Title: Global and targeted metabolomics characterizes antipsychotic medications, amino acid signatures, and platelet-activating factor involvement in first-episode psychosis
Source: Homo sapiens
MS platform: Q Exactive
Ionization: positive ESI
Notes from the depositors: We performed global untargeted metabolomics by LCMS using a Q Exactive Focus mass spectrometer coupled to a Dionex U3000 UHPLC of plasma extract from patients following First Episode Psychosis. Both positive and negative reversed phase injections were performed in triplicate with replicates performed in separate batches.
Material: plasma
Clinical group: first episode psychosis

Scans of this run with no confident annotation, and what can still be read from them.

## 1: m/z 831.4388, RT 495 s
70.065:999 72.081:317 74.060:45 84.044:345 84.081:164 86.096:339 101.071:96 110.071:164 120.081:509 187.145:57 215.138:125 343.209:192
Fragments with one fitting formula: 120.081 C8H10N+, 110.071 C5H8N3+, 101.071 C4H9N2O+, 86.096 C5H12N+, 84.081 C5H10N+, 84.044 C4H6NO+, 72.081 C4H10N+, 70.065 C4H8N+. Possible markers: 120.081 (phenylalanine immonium), 110.071 (histidine immonium), 86.096 (leucine or isoleucine immonium).

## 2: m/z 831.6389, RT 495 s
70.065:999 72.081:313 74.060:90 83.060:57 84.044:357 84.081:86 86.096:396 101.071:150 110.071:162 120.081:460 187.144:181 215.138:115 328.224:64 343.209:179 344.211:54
Fragments with one fitting formula: 120.081 C8H10N+, 110.071 C5H8N3+, 101.071 C4H9N2O+, 86.096 C5H12N+, 84.081 C5H10N+, 84.044 C4H6NO+, 83.060 C4H7N2+, 74.060 C3H8NO+, 72.081 C4H10N+, 70.065 C4H8N+. Possible markers: 120.081 (phenylalanine immonium), 110.071 (histidine immonium), 86.096 (leucine or isoleucine immonium).

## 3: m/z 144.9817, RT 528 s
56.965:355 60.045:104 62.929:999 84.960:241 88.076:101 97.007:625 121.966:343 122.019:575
Not annotated.

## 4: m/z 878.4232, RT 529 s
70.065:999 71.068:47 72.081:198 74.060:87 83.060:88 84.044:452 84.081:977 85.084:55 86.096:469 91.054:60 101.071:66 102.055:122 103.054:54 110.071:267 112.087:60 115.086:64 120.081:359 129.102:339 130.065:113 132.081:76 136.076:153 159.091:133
Fragments with one fitting formula: 159.091 C10H11N2+, 136.076 C8H10NO+, 132.081 C9H10N+, 130.065 C9H8N+, 120.081 C8H10N+, 115.086 C5H11N2O+, 112.087 C5H10N3+, 110.071 C5H8N3+, 103.054 C8H7+, 102.055 C4H8NO2+, 101.071 C4H9N2O+, 91.054 C7H7+, 86.096 C5H12N+, 84.081 C5H10N+, 84.044 C4H6NO+, 83.060 C4H7N2+, 74.060 C3H8NO+, 72.081 C4H10N+, 70.065 C4H8N+. Possible markers: 136.076 (tyrosine immonium), 120.081 (phenylalanine immonium), 110.071 (histidine immonium).

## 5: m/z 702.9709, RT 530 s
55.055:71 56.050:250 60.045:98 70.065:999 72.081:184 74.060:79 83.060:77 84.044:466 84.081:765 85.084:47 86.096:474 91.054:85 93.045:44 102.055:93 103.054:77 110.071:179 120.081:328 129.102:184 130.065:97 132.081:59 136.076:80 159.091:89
Fragments with one fitting formula: 159.091 C10H11N2+, 136.076 C8H10NO+, 132.081 C9H10N+, 130.065 C9H8N+, 129.102 C6H13N2O+, 120.081 C8H10N+, 110.071 C5H8N3+, 103.054 C8H7+, 102.055 C4H8NO2+, 91.054 C7H7+, 86.096 C5H12N+, 84.081 C5H10N+, 84.044 C4H6NO+, 83.060 C4H7N2+, 74.060 C3H8NO+, 72.081 C4H10N+, 70.065 C4H8N+, 60.045 C2H6NO+, 56.050 C3H6N+, 55.055 C4H7+. Possible markers: 120.081 (phenylalanine immonium), 110.071 (histidine immonium), 86.096 (leucine or isoleucine immonium).

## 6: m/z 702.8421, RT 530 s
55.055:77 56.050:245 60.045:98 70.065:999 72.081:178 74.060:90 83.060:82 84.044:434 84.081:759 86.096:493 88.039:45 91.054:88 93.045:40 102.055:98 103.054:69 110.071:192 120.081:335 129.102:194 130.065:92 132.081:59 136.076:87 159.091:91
Fragments with one fitting formula: 159.091 C10H11N2+, 136.076 C8H10NO+, 132.081 C9H10N+, 130.065 C9H8N+, 129.102 C6H13N2O+, 120.081 C8H10N+, 110.071 C5H8N3+, 103.054 C8H7+, 102.055 C4H8NO2+, 91.054 C7H7+, 86.096 C5H12N+, 84.081 C5H10N+, 84.044 C4H6NO+, 83.060 C4H7N2+, 74.060 C3H8NO+, 72.081 C4H10N+, 70.065 C4H8N+, 60.045 C2H6NO+, 56.050 C3H6N+, 55.055 C4H7+. Possible markers: 120.081 (phenylalanine immonium), 110.071 (histidine immonium), 86.096 (leucine or isoleucine immonium).

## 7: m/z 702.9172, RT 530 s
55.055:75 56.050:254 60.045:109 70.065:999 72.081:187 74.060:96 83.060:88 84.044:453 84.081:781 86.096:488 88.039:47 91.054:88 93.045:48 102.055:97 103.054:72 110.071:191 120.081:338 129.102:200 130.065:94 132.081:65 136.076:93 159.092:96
Fragments with one fitting formula: 159.092 C10H11N2+, 136.076 C8H10NO+, 132.081 C9H10N+, 130.065 C9H8N+, 129.102 C6H13N2O+, 120.081 C8H10N+, 110.071 C5H8N3+, 103.054 C8H7+, 102.055 C4H8NO2+, 91.054 C7H7+, 86.096 C5H12N+, 84.081 C5H10N+, 84.044 C4H6NO+, 83.060 C4H7N2+, 74.060 C3H8NO+, 72.081 C4H10N+, 70.065 C4H8N+, 60.045 C2H6NO+, 56.050 C3H6N+, 55.055 C4H7+. Possible markers: 120.081 (phenylalanine immonium), 110.071 (histidine immonium), 86.096 (leucine or isoleucine immonium).

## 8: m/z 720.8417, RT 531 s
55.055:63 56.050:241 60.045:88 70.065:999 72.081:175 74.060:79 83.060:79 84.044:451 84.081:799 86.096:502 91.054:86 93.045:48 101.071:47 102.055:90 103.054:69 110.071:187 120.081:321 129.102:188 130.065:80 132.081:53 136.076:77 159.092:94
Fragments with one fitting formula: 159.092 C10H11N2+, 136.076 C8H10NO+, 132.081 C9H10N+, 130.065 C9H8N+, 129.102 C6H13N2O+, 120.081 C8H10N+, 110.071 C5H8N3+, 103.054 C8H7+, 102.055 C4H8NO2+, 91.054 C7H7+, 86.096 C5H12N+, 84.081 C5H10N+, 84.044 C4H6NO+, 83.060 C4H7N2+, 74.060 C3H8NO+, 72.081 C4H10N+, 70.065 C4H8N+, 60.045 C2H6NO+, 56.050 C3H6N+, 55.055 C4H7+. Possible markers: 120.081 (phenylalanine immonium), 110.071 (histidine immonium), 86.096 (leucine or isoleucine immonium).

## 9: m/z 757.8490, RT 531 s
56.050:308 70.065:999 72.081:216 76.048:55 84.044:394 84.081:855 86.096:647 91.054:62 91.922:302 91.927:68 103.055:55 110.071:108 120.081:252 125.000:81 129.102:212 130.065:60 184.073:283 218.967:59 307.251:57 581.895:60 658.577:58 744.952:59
Fragments with one fitting formula: 130.065 C9H8N+, 129.102 C6H13N2O+, 120.081 C8H10N+, 110.071 C5H8N3+, 91.054 C7H7+, 86.096 C5H12N+, 84.081 C5H10N+, 84.044 C4H6NO+, 72.081 C4H10N+, 70.065 C4H8N+, 56.050 C3H6N+. Possible markers: 120.081 (phenylalanine immonium), 84.081 (lysine or pipecolate immonium), 84.044 (glutamate or glutamine fragment).

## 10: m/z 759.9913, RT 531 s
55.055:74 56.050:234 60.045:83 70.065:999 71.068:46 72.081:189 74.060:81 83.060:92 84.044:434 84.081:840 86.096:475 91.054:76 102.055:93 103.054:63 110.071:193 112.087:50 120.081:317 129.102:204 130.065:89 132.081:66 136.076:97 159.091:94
Fragments with one fitting formula: 159.091 C10H11N2+, 136.076 C8H10NO+, 132.081 C9H10N+, 130.065 C9H8N+, 129.102 C6H13N2O+, 120.081 C8H10N+, 112.087 C5H10N3+, 110.071 C5H8N3+, 103.054 C8H7+, 102.055 C4H8NO2+, 91.054 C7H7+, 86.096 C5H12N+, 84.081 C5H10N+, 84.044 C4H6NO+, 83.060 C4H7N2+, 74.060 C3H8NO+, 72.081 C4H10N+, 70.065 C4H8N+, 60.045 C2H6NO+, 56.050 C3H6N+, 55.055 C4H7+. Possible markers: 120.081 (phenylalanine immonium), 110.071 (histidine immonium), 86.096 (leucine or isoleucine immonium).

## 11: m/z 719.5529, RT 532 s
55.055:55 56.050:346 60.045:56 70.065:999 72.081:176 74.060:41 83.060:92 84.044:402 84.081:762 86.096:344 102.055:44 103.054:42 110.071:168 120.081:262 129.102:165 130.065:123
Fragments with one fitting formula: 130.065 C9H8N+, 129.102 C6H13N2O+, 120.081 C8H10N+, 110.071 C5H8N3+, 86.096 C5H12N+, 84.081 C5H10N+, 84.044 C4H6NO+, 83.060 C4H7N2+, 72.081 C4H10N+, 70.065 C4H8N+, 60.045 C2H6NO+, 56.050 C3H6N+, 55.055 C4H7+. Possible markers: 120.081 (phenylalanine immonium), 110.071 (histidine immonium), 86.096 (leucine or isoleucine immonium).

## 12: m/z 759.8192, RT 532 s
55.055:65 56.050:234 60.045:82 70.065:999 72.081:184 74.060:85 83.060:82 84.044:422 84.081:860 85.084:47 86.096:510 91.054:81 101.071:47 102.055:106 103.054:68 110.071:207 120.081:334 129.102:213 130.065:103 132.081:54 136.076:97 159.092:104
Fragments with one fitting formula: 159.092 C10H11N2+, 136.076 C8H10NO+, 132.081 C9H10N+, 130.065 C9H8N+, 129.102 C6H13N2O+, 120.081 C8H10N+, 110.071 C5H8N3+, 103.054 C8H7+, 102.055 C4H8NO2+, 91.054 C7H7+, 86.096 C5H12N+, 84.081 C5H10N+, 84.044 C4H6NO+, 83.060 C4H7N2+, 74.060 C3H8NO+, 72.081 C4H10N+, 70.065 C4H8N+, 60.045 C2H6NO+, 56.050 C3H6N+, 55.055 C4H7+. Possible markers: 120.081 (phenylalanine immonium), 110.071 (histidine immonium), 86.096 (leucine or isoleucine immonium).

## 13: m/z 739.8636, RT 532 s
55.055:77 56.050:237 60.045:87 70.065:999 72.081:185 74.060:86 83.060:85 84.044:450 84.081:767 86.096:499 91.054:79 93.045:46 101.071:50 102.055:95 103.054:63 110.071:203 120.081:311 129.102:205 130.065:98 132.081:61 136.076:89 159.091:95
Fragments with one fitting formula: 159.091 C10H11N2+, 136.076 C8H10NO+, 132.081 C9H10N+, 130.065 C9H8N+, 129.102 C6H13N2O+, 120.081 C8H10N+, 110.071 C5H8N3+, 103.054 C8H7+, 102.055 C4H8NO2+, 91.054 C7H7+, 86.096 C5H12N+, 84.081 C5H10N+, 84.044 C4H6NO+, 83.060 C4H7N2+, 74.060 C3H8NO+, 72.081 C4H10N+, 70.065 C4H8N+, 60.045 C2H6NO+, 56.050 C3H6N+, 55.055 C4H7+. Possible markers: 120.081 (phenylalanine immonium), 110.071 (histidine immonium), 86.096 (leucine or isoleucine immonium).

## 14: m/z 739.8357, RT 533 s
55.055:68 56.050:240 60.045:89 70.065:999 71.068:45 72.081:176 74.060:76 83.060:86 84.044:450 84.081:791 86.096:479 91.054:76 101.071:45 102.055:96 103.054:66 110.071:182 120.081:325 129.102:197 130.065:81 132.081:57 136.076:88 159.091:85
Fragments with one fitting formula: 159.091 C10H11N2+, 136.076 C8H10NO+, 132.081 C9H10N+, 130.065 C9H8N+, 129.102 C6H13N2O+, 120.081 C8H10N+, 110.071 C5H8N3+, 103.054 C8H7+, 102.055 C4H8NO2+, 91.054 C7H7+, 86.096 C5H12N+, 84.081 C5H10N+, 84.044 C4H6NO+, 83.060 C4H7N2+, 74.060 C3H8NO+, 72.081 C4H10N+, 70.065 C4H8N+, 60.045 C2H6NO+, 56.050 C3H6N+, 55.055 C4H7+. Possible markers: 120.081 (phenylalanine immonium), 110.071 (histidine immonium), 86.096 (leucine or isoleucine immonium).

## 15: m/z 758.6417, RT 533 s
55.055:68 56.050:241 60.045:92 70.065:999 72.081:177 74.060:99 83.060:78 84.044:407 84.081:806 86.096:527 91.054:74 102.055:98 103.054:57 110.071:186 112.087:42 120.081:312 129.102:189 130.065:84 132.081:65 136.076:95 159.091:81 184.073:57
Fragments with one fitting formula: 159.091 C10H11N2+, 136.076 C8H10NO+, 132.081 C9H10N+, 130.065 C9H8N+, 129.102 C6H13N2O+, 120.081 C8H10N+, 110.071 C5H8N3+, 103.054 C8H7+, 102.055 C4H8NO2+, 91.054 C7H7+, 86.096 C5H12N+, 84.081 C5H10N+, 84.044 C4H6NO+, 83.060 C4H7N2+, 74.060 C3H8NO+, 72.081 C4H10N+, 70.065 C4H8N+, 60.045 C2H6NO+, 56.050 C3H6N+, 55.055 C4H7+. Possible markers: 120.081 (phenylalanine immonium), 110.071 (histidine immonium), 84.081 (lysine or pipecolate immonium).

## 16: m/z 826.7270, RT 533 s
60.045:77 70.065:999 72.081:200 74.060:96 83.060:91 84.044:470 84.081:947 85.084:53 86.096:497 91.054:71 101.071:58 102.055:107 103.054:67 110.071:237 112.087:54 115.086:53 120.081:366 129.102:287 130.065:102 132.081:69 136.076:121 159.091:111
Fragments with one fitting formula: 159.091 C10H11N2+, 136.076 C8H10NO+, 132.081 C9H10N+, 130.065 C9H8N+, 129.102 C6H13N2O+, 120.081 C8H10N+, 115.086 C5H11N2O+, 112.087 C5H10N3+, 110.071 C5H8N3+, 103.054 C8H7+, 102.055 C4H8NO2+, 101.071 C4H9N2O+, 91.054 C7H7+, 86.096 C5H12N+, 84.081 C5H10N+, 84.044 C4H6NO+, 83.060 C4H7N2+, 74.060 C3H8NO+, 72.081 C4H10N+, 70.065 C4H8N+, 60.045 C2H6NO+. Possible markers: 120.081 (phenylalanine immonium), 110.071 (histidine immonium), 86.096 (leucine or isoleucine immonium).

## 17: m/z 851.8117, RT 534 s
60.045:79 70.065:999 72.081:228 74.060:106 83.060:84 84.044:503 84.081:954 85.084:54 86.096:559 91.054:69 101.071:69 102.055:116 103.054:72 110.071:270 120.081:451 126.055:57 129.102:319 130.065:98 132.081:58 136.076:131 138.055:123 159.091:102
Fragments with one fitting formula: 159.091 C10H11N2+, 138.055 C7H8NO2+, 136.076 C8H10NO+, 132.081 C9H10N+, 130.065 C9H8N+, 129.102 C6H13N2O+, 126.055 C6H8NO2+, 120.081 C8H10N+, 110.071 C5H8N3+, 103.054 C8H7+, 102.055 C4H8NO2+, 101.071 C4H9N2O+, 91.054 C7H7+, 86.096 C5H12N+, 84.081 C5H10N+, 84.044 C4H6NO+, 83.060 C4H7N2+, 74.060 C3H8NO+, 72.081 C4H10N+, 70.065 C4H8N+, 60.045 C2H6NO+. Possible markers: 120.081 (phenylalanine immonium), 110.071 (histidine immonium), 86.096 (leucine or isoleucine immonium).

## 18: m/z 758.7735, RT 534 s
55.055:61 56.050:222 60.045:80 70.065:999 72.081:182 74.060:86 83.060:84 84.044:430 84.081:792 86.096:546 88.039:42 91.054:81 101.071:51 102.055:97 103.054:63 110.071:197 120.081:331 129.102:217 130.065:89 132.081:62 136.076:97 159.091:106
Formula candidates: C51H100NO2+ (83% of fragment height). If C51H100NO2+: main product ions: 103.054 C8H7+, 91.054 C7H7+, 55.055 C4H7+.

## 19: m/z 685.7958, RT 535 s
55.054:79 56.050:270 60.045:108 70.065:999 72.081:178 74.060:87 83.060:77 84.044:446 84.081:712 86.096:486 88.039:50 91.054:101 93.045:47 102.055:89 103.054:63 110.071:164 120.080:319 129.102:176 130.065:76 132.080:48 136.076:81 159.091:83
Fragments with one fitting formula: 159.091 C10H11N2+, 136.076 C8H10NO+, 130.065 C9H8N+, 120.080 C8H10N+, 110.071 C5H8N3+, 103.054 C8H7+, 102.055 C4H8NO2+, 91.054 C7H7+, 86.096 C5H12N+, 84.081 C5H10N+, 84.044 C4H6NO+, 83.060 C4H7N2+, 74.060 C3H8NO+, 72.081 C4H10N+, 70.065 C4H8N+, 60.045 C2H6NO+, 56.050 C3H6N+, 55.054 C4H7+. Possible markers: 120.080 (phenylalanine immonium), 110.071 (histidine immonium), 86.096 (leucine or isoleucine immonium).

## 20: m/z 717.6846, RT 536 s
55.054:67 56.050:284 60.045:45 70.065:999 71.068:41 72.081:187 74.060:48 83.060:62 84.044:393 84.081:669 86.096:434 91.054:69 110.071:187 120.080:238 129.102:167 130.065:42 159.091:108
Formula candidates: C46H89N2O3+ (92% of fragment height). The first would be C46H88N2O3 as [M+H]+. If C46H89N2O3+: peaks explained: 159.091 C10H11N2+, 130.065 C9H8N+, 129.102 C6H13N2O+, 120.080 C8H10N+, 91.054 C7H7+, 86.096 C5H12N+, 84.081 C5H10N+, 84.044 C4H6NO+, 83.060 C4H7N2+, 74.060 C3H8NO+, 72.081 C4H10N+, 70.065 C4H8N+, 60.045 C2H6NO+, 56.050 C3H6N+, 55.054 C4H7+.

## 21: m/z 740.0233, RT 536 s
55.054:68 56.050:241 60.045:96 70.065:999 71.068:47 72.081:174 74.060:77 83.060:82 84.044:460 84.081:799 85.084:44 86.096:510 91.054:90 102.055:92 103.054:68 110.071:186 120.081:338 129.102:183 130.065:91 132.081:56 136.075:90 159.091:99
Fragments with one fitting formula: 159.091 C10H11N2+, 136.075 C8H10NO+, 132.081 C9H10N+, 130.065 C9H8N+, 120.081 C8H10N+, 110.071 C5H8N3+, 103.054 C8H7+, 102.055 C4H8NO2+, 91.054 C7H7+, 86.096 C5H12N+, 84.081 C5H10N+, 84.044 C4H6NO+, 83.060 C4H7N2+, 74.060 C3H8NO+, 72.081 C4H10N+, 70.065 C4H8N+, 60.045 C2H6NO+, 56.050 C3H6N+, 55.054 C4H7+. Possible markers: 120.081 (phenylalanine immonium), 110.071 (histidine immonium), 86.096 (leucine or isoleucine immonium).

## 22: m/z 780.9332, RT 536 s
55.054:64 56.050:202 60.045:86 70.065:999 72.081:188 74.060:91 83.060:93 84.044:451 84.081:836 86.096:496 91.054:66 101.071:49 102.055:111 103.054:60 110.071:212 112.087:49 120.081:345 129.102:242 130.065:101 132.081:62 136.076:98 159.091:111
Fragments with one fitting formula: 159.091 C10H11N2+, 136.076 C8H10NO+, 132.081 C9H10N+, 130.065 C9H8N+, 120.081 C8H10N+, 110.071 C5H8N3+, 103.054 C8H7+, 102.055 C4H8NO2+, 91.054 C7H7+, 86.096 C5H12N+, 84.081 C5H10N+, 84.044 C4H6NO+, 83.060 C4H7N2+, 74.060 C3H8NO+, 72.081 C4H10N+, 70.065 C4H8N+, 60.045 C2H6NO+, 56.050 C3H6N+, 55.054 C4H7+. Possible markers: 120.081 (phenylalanine immonium), 110.071 (histidine immonium), 86.096 (leucine or isoleucine immonium).
